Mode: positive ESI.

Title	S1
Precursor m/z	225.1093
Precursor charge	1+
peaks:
95.0491 = 0.09 = C6H7O+
103.0391 = 0.19 = C4H7O3+
151.0756 = 0.08 = C9H11O2+ (loss of CH7NaO2)
165.0533 = 0.19 = C7H10NaO3+ (loss of C3H8O)
171.1017 = 0.09 = C9H15O3+ (loss of CH3NaO)
178.0860 = 0.09
181.0497 = 0.20
191.0920 = 0.11
208.1334 = 0.18
225.1096 = 1.00 = C10H18NaO4+ precursor
ID: Ion C10H18NaO4+, likely [M+Na]+ of C10H18O4; structure open. (p = 0.72). Observed at 0.5 min.

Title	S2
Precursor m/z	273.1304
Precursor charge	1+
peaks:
95.0493 = 0.05
97.0649 = 0.03
99.0442 = 0.05 = C5H7O2+
109.0648 = 0.05
115.0366 = 0.18
125.0598 = 0.05
137.0600 = 0.03
225.1102 = 0.05 = C8H13N6O2+ (loss of CH4O2)
255.1205 = 0.08 = C9H15N6O3+ (loss of H2O)
273.1310 = 1.00 = C9H17N6O4+ precursor
ID: Tentative composition C9H17N6O4+. (p = 0.58). Observed at 0.5 min.
Structure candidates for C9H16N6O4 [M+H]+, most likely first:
  Decarbamoylneosaxitoxin, N=C1N(O)C(CO)C2N=C(N)NC23N1CCC3(O)O 0.29
  11-Hydroxydecarbamoylsaxitoxin, NC1=NC2C(CO)N=C(N)N3CC(O)C(O)(O)C23N1 0.08
  NC1=NC2C(CO)[N+]([O-])=C(N)N3CCC(O)(O)C23N1 0.05
  something else 0.58

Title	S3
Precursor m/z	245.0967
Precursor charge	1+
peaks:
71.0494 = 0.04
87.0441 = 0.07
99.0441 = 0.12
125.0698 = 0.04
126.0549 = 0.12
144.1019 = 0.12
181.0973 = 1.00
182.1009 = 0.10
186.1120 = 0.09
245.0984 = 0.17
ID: Low-mass fragments fit 144.1019 C7H14NO2+, 126.0549 C6H8NO2+, 99.0441 C5H7O2+, 87.0441 C4H7O2+. Observed at 0.5 min.

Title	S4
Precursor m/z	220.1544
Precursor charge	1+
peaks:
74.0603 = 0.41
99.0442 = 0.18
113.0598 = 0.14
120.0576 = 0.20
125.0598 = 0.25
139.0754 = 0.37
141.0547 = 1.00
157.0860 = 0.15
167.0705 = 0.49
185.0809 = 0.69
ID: Tentative composition C10H22NO4+. Observed at 0.5 min.

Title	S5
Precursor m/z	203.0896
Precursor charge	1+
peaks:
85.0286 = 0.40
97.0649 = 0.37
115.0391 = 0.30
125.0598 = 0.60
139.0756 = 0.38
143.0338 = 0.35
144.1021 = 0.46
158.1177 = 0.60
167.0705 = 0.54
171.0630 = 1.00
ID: Precursor loses CH4O to 171.0630. Low-mass fragments fit 125.0598 C7H9O2+, 115.0391 C5H7O3+, 97.0649 C6H9O+, 85.0286 C4H5O2+. Observed at 0.5 min.

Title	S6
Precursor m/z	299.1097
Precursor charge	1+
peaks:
99.0441 = 0.06 = C5H7O2+
137.0237 = 0.17 = C7H5O3+
163.0390 = 0.19 = C9H7O3+
167.0704 = 0.07 = C9H11O3+
181.0494 = 0.18 = C9H9O4+
191.0347 = 0.19
239.0897 = 0.08 = C10H16NaO5+ (loss of C2H4O2)
281.0993 = 0.07 = C12H18NaO6+ (loss of H2O)
281.1374 = 0.07
299.1096 = 1.00 = C12H20NaO7+ precursor
ID: Tentative composition C12H20NaO7+. A better scan would help confirm this. (p = 0.58). Observed at 0.5 min.
Structure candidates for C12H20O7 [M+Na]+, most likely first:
  Triethyl citrate, CCOC(=O)CC(O)(CC(=O)OCC)C(=O)OCC 0.18
  something else 0.82

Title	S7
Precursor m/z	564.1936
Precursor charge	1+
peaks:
112.0506 = 0.20
191.0699 = 0.10 = C11H11O3+
219.0649 = 0.17 = C12H11O4+
257.0807 = 0.12 = C15H13O4+
275.0911 = 1.00 = C15H15O5+
276.0943 = 0.13
277.0703 = 0.16 = C14H13O6+
319.0807 = 0.30
337.0915 = 0.42 = C16H17O8+
338.0960 = 0.10
ID: Ion C23H34NO15+, likely [M+NH4]+ of C23H30O15; structure open. (p = 0.73). Observed at 0.5 min.

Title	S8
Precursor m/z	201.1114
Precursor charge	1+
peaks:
71.0495 = 0.18 = C4H7O+
84.0445 = 0.32
95.0492 = 0.58 = C6H7O+
101.0598 = 0.26 = C5H9O2+
109.0649 = 0.18 = C7H9O+ (loss of C3H8O3)
123.0804 = 0.21
130.0500 = 1.00
155.0703 = 0.20 = C8H11O3+ (loss of C2H6O)
165.0912 = 0.34 = C10H13O2+ (loss of 2 H2O)
183.1016 = 0.38 = C10H15O3+ (loss of H2O)
ID: The ion is C10H17O4+. Another ion of the same compound would help confirm this. (p = 0.93). Observed at 0.5 min.

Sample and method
Sample origin: Homo sapiens
Instrument: Q Exactive
Study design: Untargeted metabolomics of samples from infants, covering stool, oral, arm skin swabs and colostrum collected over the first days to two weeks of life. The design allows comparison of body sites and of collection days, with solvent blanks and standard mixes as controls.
Sample: method: C18 reverse phase, positive ESI, Q Exactive; time: day 14; extract: ethanol-water (9:1); material: oral cavity swab
